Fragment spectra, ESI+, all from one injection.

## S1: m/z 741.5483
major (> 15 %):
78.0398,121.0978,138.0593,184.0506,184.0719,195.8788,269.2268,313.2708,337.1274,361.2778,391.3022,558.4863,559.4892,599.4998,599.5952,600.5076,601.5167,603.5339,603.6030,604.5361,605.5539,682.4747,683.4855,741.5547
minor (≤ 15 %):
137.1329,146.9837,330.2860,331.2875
Losses from the precursor: C3H9N to 682.4747. Low-mass fragments fit 137.1329 C10H17+. Observed at 8.8 min.

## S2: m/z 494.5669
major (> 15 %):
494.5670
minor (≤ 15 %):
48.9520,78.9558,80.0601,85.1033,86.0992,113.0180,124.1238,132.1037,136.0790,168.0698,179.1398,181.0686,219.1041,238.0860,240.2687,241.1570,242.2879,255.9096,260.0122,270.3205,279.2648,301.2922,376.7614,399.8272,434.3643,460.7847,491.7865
Best ion formula, uncertain: C34H72N+. Observed at 8.9 min.

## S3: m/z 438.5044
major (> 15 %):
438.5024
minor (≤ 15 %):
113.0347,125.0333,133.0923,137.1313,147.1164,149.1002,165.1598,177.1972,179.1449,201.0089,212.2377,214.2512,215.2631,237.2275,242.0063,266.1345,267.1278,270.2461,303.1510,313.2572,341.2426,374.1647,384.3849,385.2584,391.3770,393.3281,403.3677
Best ion formula, uncertain: C30H64N+. This scan alone may not settle the call. Observed at 9.4 min.

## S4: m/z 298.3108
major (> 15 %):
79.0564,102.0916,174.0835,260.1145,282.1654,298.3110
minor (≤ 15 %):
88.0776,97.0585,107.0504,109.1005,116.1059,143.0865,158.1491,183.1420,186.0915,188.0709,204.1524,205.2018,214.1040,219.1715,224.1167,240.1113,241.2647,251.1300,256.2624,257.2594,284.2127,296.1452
Best ion formula, uncertain: C19H40NO+. Some main peaks are unassigned, so the spectrum may be mixed. Observed at 9.4 min.

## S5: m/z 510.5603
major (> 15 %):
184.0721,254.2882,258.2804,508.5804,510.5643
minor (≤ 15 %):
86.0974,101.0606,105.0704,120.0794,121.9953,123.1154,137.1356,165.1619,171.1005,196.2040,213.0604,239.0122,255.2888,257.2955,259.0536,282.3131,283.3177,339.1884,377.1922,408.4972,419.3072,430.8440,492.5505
Best ion formula, uncertain: C34H72NO+. This scan alone may not settle the call. Observed at 9.5 min.

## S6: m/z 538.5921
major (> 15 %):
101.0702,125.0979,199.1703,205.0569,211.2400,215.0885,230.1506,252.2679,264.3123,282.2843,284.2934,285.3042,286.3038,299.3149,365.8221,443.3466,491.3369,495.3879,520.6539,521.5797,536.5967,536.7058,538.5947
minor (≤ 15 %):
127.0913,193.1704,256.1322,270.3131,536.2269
Best ion formula, uncertain: C36H76NO+. Some main peaks are unassigned, so the spectrum may be mixed. Observed at 9.7 min.

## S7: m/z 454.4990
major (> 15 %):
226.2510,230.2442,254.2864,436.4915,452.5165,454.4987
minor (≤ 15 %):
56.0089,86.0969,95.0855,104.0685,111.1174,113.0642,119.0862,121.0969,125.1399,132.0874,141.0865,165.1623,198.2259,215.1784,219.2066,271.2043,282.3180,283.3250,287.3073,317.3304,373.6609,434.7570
Best ion formula, uncertain: C30H64NO+. This scan alone may not settle the call. Observed at 9.8 min.

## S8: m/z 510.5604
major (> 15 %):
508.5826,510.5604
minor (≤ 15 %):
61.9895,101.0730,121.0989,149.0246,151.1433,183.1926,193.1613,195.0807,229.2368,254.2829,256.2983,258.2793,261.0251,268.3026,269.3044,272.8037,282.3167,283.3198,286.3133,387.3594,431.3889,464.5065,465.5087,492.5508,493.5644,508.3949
Best ion formula, uncertain: C34H72NO+. This scan alone may not settle the call. Observed at 10.0 min.

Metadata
Mass spectrometer: maXis
Run type: blank
Data set: Bicarbonate and Pseudomonas 3D
